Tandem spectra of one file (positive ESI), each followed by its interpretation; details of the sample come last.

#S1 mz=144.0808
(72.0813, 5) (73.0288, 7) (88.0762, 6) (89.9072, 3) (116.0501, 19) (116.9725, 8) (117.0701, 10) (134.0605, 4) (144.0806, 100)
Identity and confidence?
Fragments: 117.0701 C9H9+, 116.0501 C8H6N+. Composition C10H10N+; not identified further. It comes off at 153 s.

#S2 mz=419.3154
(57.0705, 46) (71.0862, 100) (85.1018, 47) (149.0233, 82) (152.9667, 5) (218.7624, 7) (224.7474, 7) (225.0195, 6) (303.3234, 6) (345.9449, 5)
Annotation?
Peaks explained: 149.0233 C8H5O3+, 71.0862 C5H11+. Likely formula C26H42O4 ([M+H]+, ion C26H43O4+). It comes off at 153 s.
Candidates for C26H42O4 [M+H]+, with the chance of each: Diisononyl phthalate, CC(C)CCCCCCOC(=O)c1ccccc1C(=O)OCCCCCCC(C)C: 30% | Bis(3,5,5-trimethylhexyl) phthalate, CC(CCOC(=O)c1ccccc1C(=O)OCCC(C)CC(C)(C)C)CC(C)(C)C: 5% | bis(2,4-dimethylheptyl) benzene-1,2-dicarboxylate, CCCC(C)CC(C)COC(=O)c1ccccc1C(=O)OCC(C)CC(C)CCC: 3% | other: 62%

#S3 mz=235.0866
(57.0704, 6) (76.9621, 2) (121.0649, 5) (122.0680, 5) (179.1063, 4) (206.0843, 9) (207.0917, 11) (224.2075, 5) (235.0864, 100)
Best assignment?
Ion formula probably C15H11N2O+. It comes off at 156 s.

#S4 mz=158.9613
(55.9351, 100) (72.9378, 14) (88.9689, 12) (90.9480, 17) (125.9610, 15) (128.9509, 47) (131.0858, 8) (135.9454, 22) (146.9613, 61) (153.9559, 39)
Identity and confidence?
Likely inorganic or metal-containing ion. It comes off at 164 s.

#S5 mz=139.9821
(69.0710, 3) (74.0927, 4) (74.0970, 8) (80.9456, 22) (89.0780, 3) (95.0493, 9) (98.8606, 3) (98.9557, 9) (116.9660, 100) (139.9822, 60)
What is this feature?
Likely inorganic or metal-containing ion. It comes off at 165 s.

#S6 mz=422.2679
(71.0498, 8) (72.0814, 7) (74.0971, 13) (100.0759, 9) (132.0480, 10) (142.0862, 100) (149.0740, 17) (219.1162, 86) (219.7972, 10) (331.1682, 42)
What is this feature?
Ranked ion formulas (unconfirmed): C19H40N3O5S+ (78% of fragment height). Small ions: 142.0862 C7H12NO2+, 100.0759 C5H10NO+, 74.0971 C4H12N+, 72.0814 C4H10N+, 71.0498 C4H7O+. It comes off at 167 s.

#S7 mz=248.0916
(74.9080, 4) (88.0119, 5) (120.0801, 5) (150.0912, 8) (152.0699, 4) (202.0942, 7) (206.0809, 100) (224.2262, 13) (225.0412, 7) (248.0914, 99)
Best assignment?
Composition C13H14NO4+; not identified further. This scan alone may not settle the call. It comes off at 168 s.

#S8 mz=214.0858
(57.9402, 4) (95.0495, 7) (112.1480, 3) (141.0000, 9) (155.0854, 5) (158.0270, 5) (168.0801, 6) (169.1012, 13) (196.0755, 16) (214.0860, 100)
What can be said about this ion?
Peaks explained: 196.0755 C13H10NO+, 168.0801 C12H10N+, 155.0854 C12H11+, 95.0495 C6H7O+. Ion formula probably C13H12NO2+. It comes off at 168 s.

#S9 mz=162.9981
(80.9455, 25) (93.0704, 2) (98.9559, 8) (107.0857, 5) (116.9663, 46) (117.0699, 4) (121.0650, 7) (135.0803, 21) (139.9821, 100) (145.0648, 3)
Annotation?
Likely inorganic or metal-containing ion. It comes off at 172 s.

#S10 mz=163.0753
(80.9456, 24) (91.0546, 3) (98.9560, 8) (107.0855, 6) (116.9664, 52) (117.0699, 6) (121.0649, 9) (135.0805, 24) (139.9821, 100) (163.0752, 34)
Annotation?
Composition C10H11O2+; not identified further. This scan alone may not settle the call. Much of the strong signal is not assigned to this ion. It comes off at 172 s.

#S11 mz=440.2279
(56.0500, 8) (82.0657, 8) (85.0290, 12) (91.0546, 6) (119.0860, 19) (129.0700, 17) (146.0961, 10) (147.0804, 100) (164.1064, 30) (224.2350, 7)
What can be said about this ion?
Main product ions: 164.1064 C10H14NO+, 147.0804 C10H11O+, 146.0961 C10H12N+, 129.0700 C10H9+, 119.0860 C9H11+, 85.0290 C4H5O2+. Ion formula probably C22H34NO8+. It comes off at 173 s.

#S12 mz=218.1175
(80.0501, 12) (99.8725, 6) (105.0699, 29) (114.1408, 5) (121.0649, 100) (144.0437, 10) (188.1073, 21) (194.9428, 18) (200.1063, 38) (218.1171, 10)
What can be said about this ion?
Main product ions: 200.1063 C13H14NO+, 188.1073 C12H14NO+, 121.0649 C8H9O+, 105.0699 C8H9+. Likely formula C13H15NO2 ([M+H]+, ion C13H16NO2+). It comes off at 175 s.
Candidates for C13H15NO2 [M+H]+, with the chance of each: OCc1cccn1CCc1ccc(O)cc1 (in silico): 14% | [4-[[3-(hydroxymethyl)pyrrol-1-yl]methyl]phenyl]methanol, OCc1ccc(Cn2ccc(CO)c2)cc1: 5% | other: 81%

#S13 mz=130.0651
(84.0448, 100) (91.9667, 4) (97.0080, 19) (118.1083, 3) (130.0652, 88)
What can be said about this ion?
Ion formula probably C9H8N+. This scan alone may not settle the call. Much of the strong signal is not assigned to this ion. It comes off at 179 s.

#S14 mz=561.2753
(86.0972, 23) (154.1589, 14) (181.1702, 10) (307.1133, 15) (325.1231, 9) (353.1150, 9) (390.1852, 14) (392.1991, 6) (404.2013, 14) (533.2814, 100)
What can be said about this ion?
Neutral losses: CO to 533.2814. Small ions: 154.1589 C10H20N+. It comes off at 180 s.

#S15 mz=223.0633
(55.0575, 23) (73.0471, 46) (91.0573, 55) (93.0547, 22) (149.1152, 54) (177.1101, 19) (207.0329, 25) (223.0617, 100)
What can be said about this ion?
Likely siloxane background ion. This scan alone may not settle the call. It comes off at 180 s.

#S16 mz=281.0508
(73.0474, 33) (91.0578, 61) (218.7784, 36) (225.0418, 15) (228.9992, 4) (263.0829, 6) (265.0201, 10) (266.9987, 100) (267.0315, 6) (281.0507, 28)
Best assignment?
Likely siloxane background ion. It comes off at 181 s.

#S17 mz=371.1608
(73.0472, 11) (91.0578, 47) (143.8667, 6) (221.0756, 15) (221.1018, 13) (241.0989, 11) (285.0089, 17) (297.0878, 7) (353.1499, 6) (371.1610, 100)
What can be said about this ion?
Likely metal adduct ion. This scan alone may not settle the call. It comes off at 181 s.

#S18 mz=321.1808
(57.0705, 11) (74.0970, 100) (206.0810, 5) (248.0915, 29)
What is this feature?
Fragments: 248.0915 C13H14NO4+, 74.0970 C4H12N+, 57.0705 C4H9+. Likely formula C17H24N2O4 ([M+H]+, ion C17H25N2O4+). It comes off at 184 s.

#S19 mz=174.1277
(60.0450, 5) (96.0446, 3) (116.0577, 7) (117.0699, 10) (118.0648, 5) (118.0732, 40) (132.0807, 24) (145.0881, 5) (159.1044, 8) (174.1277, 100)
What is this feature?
Assigned ions: 132.0807 C9H10N+, 118.0648 C8H8N+, 117.0699 C9H9+. Likely formula C12H15N ([M+H]+, ion C12H16N+). It comes off at 186 s.

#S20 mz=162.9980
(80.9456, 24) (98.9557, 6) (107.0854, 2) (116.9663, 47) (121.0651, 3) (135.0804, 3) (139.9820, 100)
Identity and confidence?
Likely inorganic or metal-containing ion. It comes off at 194 s.

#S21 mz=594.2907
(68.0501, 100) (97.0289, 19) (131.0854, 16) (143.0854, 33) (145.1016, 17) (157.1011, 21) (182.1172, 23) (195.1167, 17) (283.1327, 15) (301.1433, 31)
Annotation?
Ranked ion formulas (unconfirmed): C30H44NO11+ (89% of fragment height). If C30H44NO11+: main product ions: 301.1433 C18H21O4+, 182.1172 C10H16NO2+, 157.1011 C12H13+, 143.0854 C11H11+. It comes off at 195 s.

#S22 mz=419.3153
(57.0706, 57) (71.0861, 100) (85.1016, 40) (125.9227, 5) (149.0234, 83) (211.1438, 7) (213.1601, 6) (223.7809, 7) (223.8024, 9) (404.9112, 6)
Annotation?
Assigned ions: 149.0234 C8H5O3+, 85.1016 C6H13+, 71.0861 C5H11+, 57.0706 C4H9+. Likely formula C26H42O4 ([M+H]+, ion C26H43O4+). It comes off at 196 s.
Candidates for C26H42O4 [M+H]+, with the chance of each: Diisononyl phthalate, CC(C)CCCCCCOC(=O)c1ccccc1C(=O)OCCCCCCC(C)C: 30% | Bis(3,5,5-trimethylhexyl) phthalate, CC(CCOC(=O)c1ccccc1C(=O)OCCC(C)CC(C)(C)C)CC(C)(C)C: 5% | bis(2,4-dimethylheptyl) benzene-1,2-dicarboxylate, CCCC(C)CC(C)COC(=O)c1ccccc1C(=O)OCC(C)CC(C)CCC: 3% | other: 62%

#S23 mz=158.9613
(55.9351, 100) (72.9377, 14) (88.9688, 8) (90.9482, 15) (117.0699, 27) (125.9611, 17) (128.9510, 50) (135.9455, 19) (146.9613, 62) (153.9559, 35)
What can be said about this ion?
Likely inorganic or metal-containing ion. It comes off at 196 s.

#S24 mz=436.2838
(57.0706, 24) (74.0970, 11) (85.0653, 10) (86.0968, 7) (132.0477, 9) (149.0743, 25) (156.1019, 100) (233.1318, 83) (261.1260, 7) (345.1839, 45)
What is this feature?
Small ions: 156.1019 C8H14NO2+, 86.0968 C5H12N+, 85.0653 C5H9O+, 74.0970 C4H12N+. It comes off at 197 s.

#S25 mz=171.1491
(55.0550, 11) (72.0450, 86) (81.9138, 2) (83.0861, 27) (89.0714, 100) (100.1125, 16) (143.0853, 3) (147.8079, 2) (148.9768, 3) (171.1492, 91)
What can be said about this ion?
Assigned ions: 89.0714 C3H9N2O+, 83.0861 C6H11+, 72.0450 C3H6NO+. Likely formula C9H18N2O ([M+H]+, ion C9H19N2O+). It comes off at 198 s.
Candidates for C9H18N2O [M+H]+, with the chance of each: 3-Cyclohexyl-1,1-dimethylurea, CN(C)C(=O)NC1CCCCC1: 28% | other: 72%

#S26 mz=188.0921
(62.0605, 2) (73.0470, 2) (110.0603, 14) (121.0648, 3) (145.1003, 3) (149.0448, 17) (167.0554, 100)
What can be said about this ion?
Likely siloxane background ion. It comes off at 200 s.

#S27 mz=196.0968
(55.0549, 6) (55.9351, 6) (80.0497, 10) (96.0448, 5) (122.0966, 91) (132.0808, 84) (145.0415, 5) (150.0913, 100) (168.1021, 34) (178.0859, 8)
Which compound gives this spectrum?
[M+H]+ of C10H13NO3; best candidate, uncertain: 2-(2-formylpyrrol-1-yl)-3-methylbutanoic acid, CC(C)C(C(=O)O)n1cccc1C=O. It comes off at 201 s.
Candidates for C10H13NO3 [M+H]+, with the chance of each: 2-(2-formylpyrrol-1-yl)-3-methylbutanoic acid, CC(C)C(C(=O)O)n1cccc1C=O: 56% | 5-formyl-4-(2-methylpropyl)-1H-pyrrole-3-carboxylic acid, CC(C)Cc1c(C(=O)O)c[nH]c1C=O: 4% | 3-tert-butyl-4-formyl-1H-pyrrole-2-carboxylic acid, CC(C)(C)c1c(C=O)c[nH]c1C(=O)O: 3% | other: 37%

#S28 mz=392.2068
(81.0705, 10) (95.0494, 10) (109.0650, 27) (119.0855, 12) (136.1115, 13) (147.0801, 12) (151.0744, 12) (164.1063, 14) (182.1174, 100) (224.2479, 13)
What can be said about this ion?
Fragment formulas: 182.1174 C10H16NO2+, 164.1063 C10H14NO+, 109.0650 C7H9O+. Ion formula probably C21H30NO6+. It comes off at 203 s.

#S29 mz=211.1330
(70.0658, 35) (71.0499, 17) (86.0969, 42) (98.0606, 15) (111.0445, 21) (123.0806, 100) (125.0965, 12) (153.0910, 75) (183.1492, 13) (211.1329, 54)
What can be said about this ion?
Small ions: 125.0965 C8H13O+, 123.0806 C8H11O+, 111.0445 C6H7O2+, 86.0969 C5H12N+. It comes off at 205 s.

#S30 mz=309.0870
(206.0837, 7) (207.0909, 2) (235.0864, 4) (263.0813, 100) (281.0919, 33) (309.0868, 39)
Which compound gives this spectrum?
Fragments: 281.0919 C16H13N2O3+, 263.0813 C16H11N2O2+. [M+H]+ of C17H12N2O4, probably Flazin, O=C(O)c1cc2c([nH]c3ccccc32)c(-c2ccc(CO)o2)n1. It comes off at 207 s.
Candidates for C17H12N2O4 [M+H]+, with the chance of each: Flazin, O=C(O)c1cc2c([nH]c3ccccc32)c(-c2ccc(CO)o2)n1: 76% | other: 24%

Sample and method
Organisms in the study include: Botrytis cinerea, Bacillus subtilis
Acquired on: Q Exactive HF
Method: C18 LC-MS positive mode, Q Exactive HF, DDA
Dataset: Botrytis-Bacillus - Interaction
